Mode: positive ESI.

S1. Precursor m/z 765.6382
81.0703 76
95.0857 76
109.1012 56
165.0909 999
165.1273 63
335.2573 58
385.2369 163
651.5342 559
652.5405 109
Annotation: Small ions: 165.1273 C11H17O+, 109.1012 C8H13+, 95.0857 C7H11+, 81.0703 C6H9+. Retention 585 s.

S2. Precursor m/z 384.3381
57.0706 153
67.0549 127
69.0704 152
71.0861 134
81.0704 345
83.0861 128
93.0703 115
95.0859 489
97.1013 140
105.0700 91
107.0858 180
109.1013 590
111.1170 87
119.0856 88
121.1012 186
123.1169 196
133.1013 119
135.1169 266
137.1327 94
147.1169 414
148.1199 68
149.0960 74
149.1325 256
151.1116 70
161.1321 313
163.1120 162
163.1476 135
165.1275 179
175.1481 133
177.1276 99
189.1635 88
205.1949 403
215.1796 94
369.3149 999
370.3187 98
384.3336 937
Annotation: Small ions: 165.1275 C11H17O+, 163.1120 C11H15O+, 161.1321 C12H17+, 151.1116 C10H15O+, 149.1325 C11H17+, 149.0960 C10H13O+, 147.1169 C11H15+, 137.1327 C10H17+, 123.1169 C9H15+, 119.0856 C9H11+, 111.1170 C8H15+, 109.1013 C8H13+, 107.0858 C8H11+, 105.0700 C8H9+, 97.1013 C7H13+, 95.0859 C7H11+, 93.0703 C7H9+, 83.0861 C6H11+, 81.0704 C6H9+, 71.0861 C5H11+, 69.0704 C5H9+. Retention 600 s.

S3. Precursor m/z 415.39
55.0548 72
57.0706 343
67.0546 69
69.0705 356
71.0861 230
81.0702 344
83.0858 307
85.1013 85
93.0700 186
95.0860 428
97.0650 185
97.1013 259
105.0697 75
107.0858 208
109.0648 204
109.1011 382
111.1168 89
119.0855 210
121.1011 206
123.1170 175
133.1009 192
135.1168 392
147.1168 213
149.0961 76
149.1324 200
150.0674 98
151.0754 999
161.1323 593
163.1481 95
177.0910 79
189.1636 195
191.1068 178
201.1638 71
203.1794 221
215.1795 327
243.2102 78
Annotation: Small ions: 163.1481 C12H19+, 161.1323 C12H17+, 149.1324 C11H17+, 149.0961 C10H13O+, 147.1168 C11H15+, 123.1170 C9H15+, 119.0855 C9H11+, 111.1168 C8H15+, 109.1011 C8H13+, 109.0648 C7H9O+, 107.0858 C8H11+, 105.0697 C8H9+, 97.1013 C7H13+, 97.0650 C6H9O+, 95.0860 C7H11+, 93.0700 C7H9+, 85.1013 C6H13+, 83.0858 C6H11+, 81.0702 C6H9+, 71.0861 C5H11+, 69.0705 C5H9+, 67.0546 C5H7+, 55.0548 C4H7+. Retention 605 s.

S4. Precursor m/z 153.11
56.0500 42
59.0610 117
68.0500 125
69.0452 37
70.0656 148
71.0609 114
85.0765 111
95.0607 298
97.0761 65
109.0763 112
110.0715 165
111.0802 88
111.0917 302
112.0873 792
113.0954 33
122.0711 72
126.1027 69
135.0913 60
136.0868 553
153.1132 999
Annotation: Small ions: 85.0765 C4H9N2+, 71.0609 C3H7N2+, 70.0656 C4H8N+, 59.0610 C2H7N2+, 56.0500 C3H6N+. Possible markers: 70.0656 (proline immonium). Retention 613 s.

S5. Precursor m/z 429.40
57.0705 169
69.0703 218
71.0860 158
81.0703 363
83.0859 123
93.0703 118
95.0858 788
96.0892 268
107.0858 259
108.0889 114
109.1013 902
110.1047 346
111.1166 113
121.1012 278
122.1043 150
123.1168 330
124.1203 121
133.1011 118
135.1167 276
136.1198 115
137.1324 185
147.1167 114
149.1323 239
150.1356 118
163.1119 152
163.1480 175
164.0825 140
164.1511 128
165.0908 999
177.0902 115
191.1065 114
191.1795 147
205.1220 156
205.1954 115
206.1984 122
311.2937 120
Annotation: Best ion formula, uncertain: C30H51O+. The selected precursor is its M+2 isotope peak. Retention 614 s.

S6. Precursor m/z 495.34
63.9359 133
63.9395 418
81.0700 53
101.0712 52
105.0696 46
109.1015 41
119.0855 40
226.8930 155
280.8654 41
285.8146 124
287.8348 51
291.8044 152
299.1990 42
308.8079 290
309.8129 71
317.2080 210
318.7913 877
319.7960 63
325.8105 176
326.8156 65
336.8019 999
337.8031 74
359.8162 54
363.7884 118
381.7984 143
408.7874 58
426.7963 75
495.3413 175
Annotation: Small ions: 101.0712 C4H9N2O+, 81.0700 C6H9+. Retention 618 s.

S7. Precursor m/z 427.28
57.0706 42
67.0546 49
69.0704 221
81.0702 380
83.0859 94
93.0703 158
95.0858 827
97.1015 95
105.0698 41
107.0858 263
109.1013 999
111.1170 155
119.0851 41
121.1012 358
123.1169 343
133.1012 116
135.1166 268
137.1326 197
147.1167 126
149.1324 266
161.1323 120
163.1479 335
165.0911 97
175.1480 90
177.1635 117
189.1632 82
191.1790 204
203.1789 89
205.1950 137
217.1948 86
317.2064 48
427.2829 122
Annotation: Small ions: 163.1479 C12H19+, 161.1323 C12H17+, 149.1324 C11H17+, 147.1167 C11H15+, 137.1326 C10H17+, 123.1169 C9H15+, 111.1170 C8H15+, 109.1013 C8H13+, 107.0858 C8H11+, 97.1015 C7H13+, 95.0858 C7H11+, 93.0703 C7H9+, 83.0859 C6H11+, 81.0702 C6H9+, 69.0704 C5H9+. Retention 619 s.

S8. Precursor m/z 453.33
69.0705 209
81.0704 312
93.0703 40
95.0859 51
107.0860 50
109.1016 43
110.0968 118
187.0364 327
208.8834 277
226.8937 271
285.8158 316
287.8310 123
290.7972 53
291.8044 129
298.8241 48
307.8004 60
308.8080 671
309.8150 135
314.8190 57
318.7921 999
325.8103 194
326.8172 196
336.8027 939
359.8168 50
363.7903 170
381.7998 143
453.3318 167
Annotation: Small ions: 110.0968 C7H12N+, 107.0860 C8H11+, 95.0859 C7H11+, 81.0704 C6H9+, 69.0705 C5H9+. Retention 631 s.

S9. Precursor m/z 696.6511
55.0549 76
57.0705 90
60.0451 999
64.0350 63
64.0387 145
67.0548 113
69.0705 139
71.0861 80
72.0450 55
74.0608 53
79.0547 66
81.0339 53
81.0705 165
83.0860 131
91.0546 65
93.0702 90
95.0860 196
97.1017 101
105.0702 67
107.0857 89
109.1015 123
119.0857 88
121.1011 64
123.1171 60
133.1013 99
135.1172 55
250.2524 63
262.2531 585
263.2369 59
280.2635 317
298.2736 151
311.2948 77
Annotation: Small ions: 123.1171 C9H15+, 119.0857 C9H11+, 109.1015 C8H13+, 107.0857 C8H11+, 105.0702 C8H9+, 97.1017 C7H13+, 95.0860 C7H11+, 93.0702 C7H9+, 91.0546 C7H7+, 83.0860 C6H11+, 81.0705 C6H9+, 81.0339 C5H5O+, 79.0547 C6H7+, 72.0450 C3H6NO+, 71.0861 C5H11+, 69.0705 C5H9+, 67.0548 C5H7+, 57.0705 C4H9+, 55.0549 C4H7+. Retention 633 s.

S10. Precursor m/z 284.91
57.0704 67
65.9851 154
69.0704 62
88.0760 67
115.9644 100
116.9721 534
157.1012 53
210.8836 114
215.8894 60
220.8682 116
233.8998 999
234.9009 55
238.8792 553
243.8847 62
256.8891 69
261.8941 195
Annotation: Likely inorganic or metal-containing ion. Retention 638 s.

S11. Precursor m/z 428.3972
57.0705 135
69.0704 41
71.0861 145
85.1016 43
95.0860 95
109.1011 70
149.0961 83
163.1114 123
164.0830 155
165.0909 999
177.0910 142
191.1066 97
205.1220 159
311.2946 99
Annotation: Small ions: 149.0961 C10H13O+, 109.1011 C8H13+, 95.0860 C7H11+, 71.0861 C5H11+, 57.0705 C4H9+. Retention 640 s.

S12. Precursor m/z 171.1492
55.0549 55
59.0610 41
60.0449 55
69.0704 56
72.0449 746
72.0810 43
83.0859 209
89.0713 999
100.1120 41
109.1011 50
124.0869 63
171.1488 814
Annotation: Small ions: 89.0713 C3H9N2O+, 83.0859 C6H11+, 72.0449 C3H6NO+, 69.0704 C5H9+, 60.0449 C2H6NO+, 55.0549 C4H7+. Retention 640 s.

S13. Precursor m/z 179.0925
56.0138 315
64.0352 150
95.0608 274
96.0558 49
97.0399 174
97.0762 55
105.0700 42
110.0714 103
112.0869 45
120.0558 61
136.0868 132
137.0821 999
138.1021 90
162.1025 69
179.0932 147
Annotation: Small ions: 137.0821 C6H9N4+, 136.0868 C7H10N3+, 120.0558 C6H6N3+, 110.0714 C5H8N3+, 97.0762 C5H9N2+, 97.0399 C4H5N2O+, 95.0608 C5H7N2+. Retention 654 s.

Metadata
Organism: Euphorbiaceae
Mass spectrometer: Q-Exactive Plus
Preparation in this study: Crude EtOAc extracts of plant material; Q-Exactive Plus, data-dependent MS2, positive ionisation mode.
Extract: ethyl acetate
Setting: New Caledonia
Method: Q-Exactive Plus, ddMS2, positive mode
Material: plant crude extract
Project: New Caledonian Euphorbiaceae part1
Accession: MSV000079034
